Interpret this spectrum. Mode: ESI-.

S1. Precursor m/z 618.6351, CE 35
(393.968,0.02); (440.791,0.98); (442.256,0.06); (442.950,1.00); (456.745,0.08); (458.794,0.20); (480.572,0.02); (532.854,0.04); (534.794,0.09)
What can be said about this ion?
Likely inorganic or metal-containing ion. Estimated probability 0.65. Elutes at 11.0 min.

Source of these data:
Listed for the study as a whole: Petroselinum crispum, blank sample
MS platform: LTQ-FT (Thermo Fisher Scientific)
This injection: cultivar: Paramount; treatment: cultivation shelf grown, 34S labeled; tissue: root; organism: Petroselinum crispum
Project: LC-MS analysis of parsley
